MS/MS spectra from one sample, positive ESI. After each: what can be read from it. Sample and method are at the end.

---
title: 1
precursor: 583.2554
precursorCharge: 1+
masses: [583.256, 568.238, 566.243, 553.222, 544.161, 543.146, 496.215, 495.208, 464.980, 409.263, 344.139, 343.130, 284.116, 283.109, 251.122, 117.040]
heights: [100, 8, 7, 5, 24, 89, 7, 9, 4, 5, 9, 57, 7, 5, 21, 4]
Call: Tentative composition C33H35N4O6+. Retention time: 4.5 min.

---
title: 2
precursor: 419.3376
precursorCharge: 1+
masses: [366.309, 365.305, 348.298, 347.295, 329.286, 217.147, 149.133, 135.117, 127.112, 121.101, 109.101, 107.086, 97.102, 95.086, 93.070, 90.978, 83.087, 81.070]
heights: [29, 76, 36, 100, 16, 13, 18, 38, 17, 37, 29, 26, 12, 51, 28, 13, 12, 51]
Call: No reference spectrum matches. Candidate ion formulas, none certain: C23H47O6+ (score 0.64, explains 79%); C24H43N4O2+ (score 0.08, explains 83%). If right, neutral C23H46O6, [M+H]+. Assuming C23H47O6+: main product ions: 365.305 C23H41O3+, 347.295 C23H39O2+, 329.286 C23H37O+, 149.133 C11H17+, 135.117 C10H15+, 127.112 C8H15O+, 121.101 C9H13+, 109.101 C8H13+, 107.086 C8H11+, 97.102 C7H13+, 95.086 C7H11+, 93.070 C7H9+, 83.087 C6H11+, 81.070 C6H9+. Losses from the precursor: 3 H2O to 365.305. Retention time: 4.5 min.

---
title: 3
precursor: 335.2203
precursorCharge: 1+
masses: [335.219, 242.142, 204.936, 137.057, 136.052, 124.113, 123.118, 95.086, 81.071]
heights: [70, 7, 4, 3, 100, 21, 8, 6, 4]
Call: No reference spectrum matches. No confident formula. Fragments with one fitting formula: 124.113 C8H14N+, 95.086 C7H11+. Retention time: 4.7 min.

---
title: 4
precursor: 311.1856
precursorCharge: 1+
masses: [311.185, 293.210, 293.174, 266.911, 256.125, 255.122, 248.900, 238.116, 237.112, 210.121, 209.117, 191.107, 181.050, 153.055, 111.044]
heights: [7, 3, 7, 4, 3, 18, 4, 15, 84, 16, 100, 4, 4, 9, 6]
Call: Ion C17H27O5+, likely [M+H]+ of C17H26O5; structure open. Confidence 0.86. Retention time: 4.6 min.
Peaks:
- 111.044: C6H7O2+
- 153.055: C8H9O3+ loss of C9H18O2
- 181.050: C9H9O4+ loss of C8H18O
- 191.107: C12H15O2+ loss of C5H12O3
- 209.117: C12H17O3+ loss of C5H10O2
- 237.112: C13H17O4+ loss of C4H10O
- 255.122: C13H19O5+ loss of C4H8
- 293.174: C17H25O4+ loss of H2O
- 311.185: C17H27O5+ precursor

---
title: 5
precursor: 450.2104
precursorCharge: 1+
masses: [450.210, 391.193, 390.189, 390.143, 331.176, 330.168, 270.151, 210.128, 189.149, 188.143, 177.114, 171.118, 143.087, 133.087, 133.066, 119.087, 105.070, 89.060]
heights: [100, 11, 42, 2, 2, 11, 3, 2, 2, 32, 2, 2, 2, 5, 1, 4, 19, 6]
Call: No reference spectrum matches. No confident formula. Losses from the precursor: C2H4O2 to 390.189. Fragments with one fitting formula: 105.070 C8H9+, 89.060 C4H9O2+. Retention time: 4.5 min.

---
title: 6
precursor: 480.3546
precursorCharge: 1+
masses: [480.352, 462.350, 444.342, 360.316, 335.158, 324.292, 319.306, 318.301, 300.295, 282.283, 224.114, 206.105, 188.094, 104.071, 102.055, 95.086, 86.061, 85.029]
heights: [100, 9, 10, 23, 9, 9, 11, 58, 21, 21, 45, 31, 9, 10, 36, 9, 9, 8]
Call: Composition C24H50NO8+; not identified further. A better scan would help confirm this. Retention time: 4.6 min.

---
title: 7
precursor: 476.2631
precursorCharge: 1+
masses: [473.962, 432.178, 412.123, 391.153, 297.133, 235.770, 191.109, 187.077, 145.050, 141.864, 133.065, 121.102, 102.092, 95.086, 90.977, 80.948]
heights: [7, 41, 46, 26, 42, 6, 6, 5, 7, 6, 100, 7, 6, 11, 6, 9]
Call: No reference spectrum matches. No confident formula. Fragments with one fitting formula: 121.102 C9H13+, 102.092 C5H12NO+, 95.086 C7H11+. Retention time: 4.6 min.

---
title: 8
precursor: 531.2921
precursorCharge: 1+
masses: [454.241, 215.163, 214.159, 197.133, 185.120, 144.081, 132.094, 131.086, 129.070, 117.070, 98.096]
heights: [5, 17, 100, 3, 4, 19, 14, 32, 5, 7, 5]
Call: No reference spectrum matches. No confident formula. Fragments with one fitting formula: 144.081 C10H10N+, 131.086 C10H11+, 117.070 C9H9+, 98.096 C6H12N+. Retention time: 4.7 min.

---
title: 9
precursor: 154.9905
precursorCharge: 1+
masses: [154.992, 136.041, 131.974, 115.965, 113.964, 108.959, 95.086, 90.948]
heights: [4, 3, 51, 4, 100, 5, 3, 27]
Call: Likely inorganic or metal-containing ion. Confidence 0.80. Retention time: 4.5 min.

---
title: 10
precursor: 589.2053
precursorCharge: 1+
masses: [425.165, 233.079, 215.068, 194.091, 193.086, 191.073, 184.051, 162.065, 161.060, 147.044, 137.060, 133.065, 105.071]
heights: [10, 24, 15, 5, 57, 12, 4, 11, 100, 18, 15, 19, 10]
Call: Tentative composition C31H34NaO10+. Confidence 0.58. Retention time: 4.6 min.
Peaks:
- 133.065: C9H9O+
- 137.060: C8H9O2+
- 147.044: C9H7O2+
- 161.060: C10H9O2+
- 193.086: C11H13O3+
- 215.068: C11H12NaO3+
- 233.079: C11H14NaO4+

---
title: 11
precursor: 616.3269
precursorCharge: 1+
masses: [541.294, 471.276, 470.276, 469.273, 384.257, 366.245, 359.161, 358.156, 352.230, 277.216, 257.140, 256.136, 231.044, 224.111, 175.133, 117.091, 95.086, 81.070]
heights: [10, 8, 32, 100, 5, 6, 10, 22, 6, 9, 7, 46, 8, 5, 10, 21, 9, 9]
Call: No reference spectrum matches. No confident formula. Fragments with one fitting formula: 95.086 C7H11+, 81.070 C6H9+. Retention time: 4.5 min.

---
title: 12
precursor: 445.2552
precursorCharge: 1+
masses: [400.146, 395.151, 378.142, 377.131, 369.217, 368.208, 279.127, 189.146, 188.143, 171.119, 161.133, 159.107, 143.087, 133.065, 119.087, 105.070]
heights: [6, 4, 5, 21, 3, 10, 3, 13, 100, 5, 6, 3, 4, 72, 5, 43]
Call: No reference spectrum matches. No confident formula. Fragments with one fitting formula: 161.133 C12H17+, 105.070 C8H9+. Retention time: 4.5 min.

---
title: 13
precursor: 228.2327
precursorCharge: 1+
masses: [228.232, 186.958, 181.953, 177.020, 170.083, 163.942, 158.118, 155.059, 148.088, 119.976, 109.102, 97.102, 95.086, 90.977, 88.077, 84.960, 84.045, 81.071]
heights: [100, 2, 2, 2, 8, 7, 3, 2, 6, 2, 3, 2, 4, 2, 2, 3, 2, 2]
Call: Tentative composition C14H30NO+. A better scan would help confirm this. Retention time: 4.6 min.

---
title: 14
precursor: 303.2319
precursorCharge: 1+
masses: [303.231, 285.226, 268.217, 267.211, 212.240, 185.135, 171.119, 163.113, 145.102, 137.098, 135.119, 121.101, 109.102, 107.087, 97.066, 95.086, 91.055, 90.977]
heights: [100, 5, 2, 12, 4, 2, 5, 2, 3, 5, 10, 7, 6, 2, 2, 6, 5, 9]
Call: Composition C20H31O2+; not identified further. Retention time: 4.5 min.

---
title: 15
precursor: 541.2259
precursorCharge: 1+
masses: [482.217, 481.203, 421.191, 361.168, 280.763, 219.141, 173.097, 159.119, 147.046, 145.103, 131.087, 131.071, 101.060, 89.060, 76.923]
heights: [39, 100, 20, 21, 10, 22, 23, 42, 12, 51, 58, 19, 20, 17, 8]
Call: Tentative composition C24H38NaO12+. A better scan would help confirm this. Retention time: 4.6 min.

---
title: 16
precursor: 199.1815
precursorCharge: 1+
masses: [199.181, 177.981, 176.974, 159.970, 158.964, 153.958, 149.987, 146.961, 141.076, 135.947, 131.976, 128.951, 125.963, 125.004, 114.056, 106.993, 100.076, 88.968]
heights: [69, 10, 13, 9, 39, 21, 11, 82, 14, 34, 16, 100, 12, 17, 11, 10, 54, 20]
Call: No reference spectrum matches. No confident formula. Retention time: 4.6 min.

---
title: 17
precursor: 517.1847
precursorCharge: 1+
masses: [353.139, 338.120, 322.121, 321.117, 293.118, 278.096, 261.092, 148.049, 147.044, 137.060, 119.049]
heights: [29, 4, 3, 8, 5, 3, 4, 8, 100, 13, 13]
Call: Tentative composition C30H29O8+. Confidence 0.83. Retention time: 4.5 min.
Peaks:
- 119.049: C8H7O+
- 137.060: C8H9O2+
- 147.044: C9H7O2+
- 261.092: C18H13O2+
- 293.118: C19H17O3+
- 353.139: C21H21O5+ loss of C9H8O3

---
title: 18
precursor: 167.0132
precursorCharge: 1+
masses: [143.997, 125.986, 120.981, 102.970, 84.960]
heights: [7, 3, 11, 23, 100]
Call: Likely inorganic or metal-containing ion. Confidence 0.80. Retention time: 4.7 min.

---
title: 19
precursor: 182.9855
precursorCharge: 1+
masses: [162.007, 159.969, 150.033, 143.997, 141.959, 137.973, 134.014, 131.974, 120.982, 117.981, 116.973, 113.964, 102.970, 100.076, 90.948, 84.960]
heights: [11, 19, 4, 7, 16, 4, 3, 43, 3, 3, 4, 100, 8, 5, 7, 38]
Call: Likely inorganic or metal-containing ion. Confidence 0.80. Retention time: 4.6 min.

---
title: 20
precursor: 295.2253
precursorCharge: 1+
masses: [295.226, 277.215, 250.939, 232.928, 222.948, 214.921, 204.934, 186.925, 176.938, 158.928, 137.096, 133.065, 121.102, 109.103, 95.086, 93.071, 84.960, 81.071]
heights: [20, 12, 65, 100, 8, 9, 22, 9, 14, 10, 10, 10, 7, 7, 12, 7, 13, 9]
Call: Tentative composition C18H31O3+. A better scan would help confirm this. Much of the strong signal is not assigned to this ion. Retention time: 4.5 min.

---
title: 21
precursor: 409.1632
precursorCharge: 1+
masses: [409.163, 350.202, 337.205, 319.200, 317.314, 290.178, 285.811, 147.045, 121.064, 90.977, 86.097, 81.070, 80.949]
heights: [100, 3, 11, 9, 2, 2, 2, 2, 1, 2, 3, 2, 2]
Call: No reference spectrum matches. No confident formula. Fragments with one fitting formula: 86.097 C5H12N+, 81.070 C6H9+. Often a marker: 86.097 (leucine or isoleucine immonium); isomers are possible. Retention time: 4.5 min.

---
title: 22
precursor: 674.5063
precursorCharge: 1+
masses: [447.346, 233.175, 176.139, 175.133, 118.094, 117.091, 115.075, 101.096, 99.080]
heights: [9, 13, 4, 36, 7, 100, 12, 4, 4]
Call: [M+NH4]+ of C33H68O12, probably PPG (11), CC(O)COC(C)COC(C)COC(C)COC(C)COC(C)COC(C)COC(C)COC(C)COC(C)COC(C)CO. Confidence 0.71. Retention time: 4.7 min.
Candidates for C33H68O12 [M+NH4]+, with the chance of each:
- 0.71 PPG (11), CC(O)COC(C)COC(C)COC(C)COC(C)COC(C)COC(C)COC(C)COC(C)COC(C)COC(C)CO
- 0.29 none of these
Peaks:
- 99.080: C6H11O+
- 115.075: C6H11O2+
- 117.091: C6H13O2+
- 175.133: C9H19O3+
- 233.175: C12H25O4+

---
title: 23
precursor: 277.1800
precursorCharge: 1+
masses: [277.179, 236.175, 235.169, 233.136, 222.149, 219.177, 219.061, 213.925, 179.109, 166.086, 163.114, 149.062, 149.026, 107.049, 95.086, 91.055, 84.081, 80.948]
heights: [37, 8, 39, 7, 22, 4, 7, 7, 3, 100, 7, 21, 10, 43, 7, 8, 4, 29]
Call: Composition C17H25O3+; not identified further. A better scan would help confirm this. Much of the strong signal is not assigned to this ion. Retention time: 4.6 min.

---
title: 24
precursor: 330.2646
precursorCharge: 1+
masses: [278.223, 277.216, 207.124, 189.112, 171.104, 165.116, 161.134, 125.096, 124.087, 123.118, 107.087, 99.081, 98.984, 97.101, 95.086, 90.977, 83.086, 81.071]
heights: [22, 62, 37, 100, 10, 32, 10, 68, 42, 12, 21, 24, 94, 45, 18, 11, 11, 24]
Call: Ion C18H36NO4+, likely [M+NH4]+ of C18H32O4; structure open. Confidence 0.83. Retention time: 4.7 min.
Peaks:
- 81.071: C6H9+
- 83.086: C6H11+
- 95.086: C7H11+
- 97.101: C7H13+
- 99.081: C6H11O+
- 125.096: C8H13O+
- 189.112: C9H17O4+ loss of C9H19N
- 277.216: C18H29O2+ loss of 2 H2O + NH3
- 278.223: C18H30O2+•

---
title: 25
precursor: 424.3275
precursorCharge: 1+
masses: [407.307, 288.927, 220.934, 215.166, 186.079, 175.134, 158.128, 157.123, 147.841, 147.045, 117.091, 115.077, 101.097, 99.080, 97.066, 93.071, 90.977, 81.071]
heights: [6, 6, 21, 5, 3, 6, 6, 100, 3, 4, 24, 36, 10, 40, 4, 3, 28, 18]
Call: Tentatively C=CCOCC(C)OCC(C)OCC(C)OCC(C)OCC(C)OCC(C)O (C21H42O7, [M+NH4]+). Likely class: Organooxygen compounds. Confidence 0.65. Retention time: 4.5 min.
Candidates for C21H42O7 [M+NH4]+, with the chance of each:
- 0.65 C=CCOCC(C)OCC(C)OCC(C)OCC(C)OCC(C)OCC(C)O
- 0.35 none of these
Peaks:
- 81.071: C6H9+
- 97.066: C6H9O+
- 99.080: C6H11O+
- 101.097: C6H13O+
- 117.091: C6H13O2+
- 157.123: C9H17O2+

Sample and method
Sample origin: Zea mays with Bacillus subtilis
Instrument: Q-Exactive
Preparation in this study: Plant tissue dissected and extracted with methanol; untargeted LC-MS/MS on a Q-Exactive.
Material: corn plant tissue
Treatment: Bacillus subtilis inoculation
Extract: methanol
Dataset: Corn-Bacillus Interaction V
